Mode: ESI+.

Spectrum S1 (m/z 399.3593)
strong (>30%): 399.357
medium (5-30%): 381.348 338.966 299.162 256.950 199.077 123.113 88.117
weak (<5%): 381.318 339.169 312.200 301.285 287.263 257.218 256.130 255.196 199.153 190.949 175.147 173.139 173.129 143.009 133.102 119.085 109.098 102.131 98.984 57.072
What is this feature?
Best ion formula, uncertain: C23H47N2O3+. A better scan would help confirm this. Retention time: 4.9 min.

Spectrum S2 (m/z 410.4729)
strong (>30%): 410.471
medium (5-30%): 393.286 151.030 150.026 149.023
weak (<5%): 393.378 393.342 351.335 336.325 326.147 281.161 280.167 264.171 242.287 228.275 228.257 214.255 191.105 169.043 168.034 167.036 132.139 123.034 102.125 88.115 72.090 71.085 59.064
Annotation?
By mass alone: 132.139 C7H18NO+, 71.085 C5H11+. Retention time: 4.7 min.

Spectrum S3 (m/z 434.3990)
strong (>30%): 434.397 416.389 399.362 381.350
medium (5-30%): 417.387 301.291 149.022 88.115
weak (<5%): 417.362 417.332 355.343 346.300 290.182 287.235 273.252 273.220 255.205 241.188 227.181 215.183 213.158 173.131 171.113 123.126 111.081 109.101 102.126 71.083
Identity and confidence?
Losses from the precursor: H2O to 416.389. Tentative formulas, best first: C28H52NO2+, score 0.93. Top candidate: [M+H]+ of C28H51NO2. If C28H52NO2+: fragment formulas: 416.389 C28H50NO+, 399.362 C28H47O+, 381.350 C28H45+. Retention time: 5.0 min.

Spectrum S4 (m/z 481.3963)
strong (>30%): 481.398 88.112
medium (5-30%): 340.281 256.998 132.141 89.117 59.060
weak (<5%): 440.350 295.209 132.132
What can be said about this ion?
By mass alone: 88.112 C5H14N+, 59.060 C2H7N2+. Retention time: 4.7 min.

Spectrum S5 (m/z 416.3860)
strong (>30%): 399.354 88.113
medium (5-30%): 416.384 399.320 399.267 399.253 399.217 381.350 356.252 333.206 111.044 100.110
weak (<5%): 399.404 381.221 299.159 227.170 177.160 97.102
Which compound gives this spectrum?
Best ion formula, uncertain: C28H50NO+. A better scan would help confirm this. Retention time: 5.0 min.

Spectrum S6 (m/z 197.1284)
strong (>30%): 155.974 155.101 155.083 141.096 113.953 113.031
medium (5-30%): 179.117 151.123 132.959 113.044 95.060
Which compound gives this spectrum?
Losses from the precursor: C3H6 to 155.083, CH2O2 to 151.123. By mass alone: 151.123 C9H15N2+, 95.060 C5H7N2+. Retention time: 4.8 min.

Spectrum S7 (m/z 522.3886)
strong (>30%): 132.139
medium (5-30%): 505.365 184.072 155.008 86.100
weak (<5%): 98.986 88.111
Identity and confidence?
Losses from the precursor: NH3 to 505.365. Tentative formulas, best first: C29H52N3O5+, score 0.85. If C29H52N3O5+: assigned ions: 505.365 C29H49N2O5+, 184.072 C7H10N3O3+, 155.008 C5H3N2O4+, 132.139 C7H18NO+. Retention time: 4.6 min.

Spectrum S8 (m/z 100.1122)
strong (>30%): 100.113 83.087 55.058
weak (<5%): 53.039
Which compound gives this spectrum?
Ion formula C6H14N+; adduct and structure open. Retention time: 4.8 min.

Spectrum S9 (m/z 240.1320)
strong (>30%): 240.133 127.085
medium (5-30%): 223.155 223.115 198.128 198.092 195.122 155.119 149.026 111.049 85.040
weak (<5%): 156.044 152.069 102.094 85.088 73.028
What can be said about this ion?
By mass alone: 155.119 C8H15N2O+, 85.040 C3H5N2O+. Retention time: 5.0 min.

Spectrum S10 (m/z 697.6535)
strong (>30%): 360.324 [C22H43NNaO+]
medium (5-30%): 697.661 [C44H86N2NaO2+ precursor] 599.490
weak (<5%): 638.455 577.509
Identity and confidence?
Best ion formula, uncertain: C44H86N2NaO2+. A better scan would help confirm this. Estimated probability 0.84. Retention time: 4.6 min.

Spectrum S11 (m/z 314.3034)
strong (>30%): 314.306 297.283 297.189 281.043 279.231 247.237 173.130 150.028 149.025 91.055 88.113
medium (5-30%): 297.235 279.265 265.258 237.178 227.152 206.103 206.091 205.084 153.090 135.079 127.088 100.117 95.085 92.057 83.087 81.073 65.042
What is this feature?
Ion formula C19H40NO2+; adduct and structure open. A better scan would help confirm this. Retention time: 4.9 min.

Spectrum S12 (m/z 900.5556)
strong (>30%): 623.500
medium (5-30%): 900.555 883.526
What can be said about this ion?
C47H83NO13P+; most likely C47H79O13P as [M+NH4]+. No structure assigned. Estimated probability 0.90. Retention time: 5.0 min.

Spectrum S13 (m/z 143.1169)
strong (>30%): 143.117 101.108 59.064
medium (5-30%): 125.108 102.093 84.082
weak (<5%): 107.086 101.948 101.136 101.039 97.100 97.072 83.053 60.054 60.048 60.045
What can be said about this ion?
Best ion formula, uncertain: C7H15N2O+. The call may need more than this one scan. Retention time: 4.8 min.

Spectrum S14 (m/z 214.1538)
strong (>30%): 214.155 [C10H20N3O2+ precursor] 197.128 [C10H17N2O2+] 155.082 [C7H11N2O2+] 127.088 [C6H11N2O+] 113.034 [C4H5N2O2+]
medium (5-30%): 197.101 127.102 77.039 [C6H5+]
weak (<5%): 196.126 172.146 172.114 123.082 113.950 101.118 88.114 85.037 70.067 59.065
Best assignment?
Best ion formula, uncertain: C10H20N3O2+. Estimated probability 0.74. Retention time: 4.8 min.

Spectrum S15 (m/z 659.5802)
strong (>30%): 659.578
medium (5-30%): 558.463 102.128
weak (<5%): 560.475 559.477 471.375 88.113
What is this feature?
By mass alone: 102.128 C6H16N+, 88.113 C5H14N+. Retention time: 4.9 min.

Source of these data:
Sample: run type: pooled QC
Dataset: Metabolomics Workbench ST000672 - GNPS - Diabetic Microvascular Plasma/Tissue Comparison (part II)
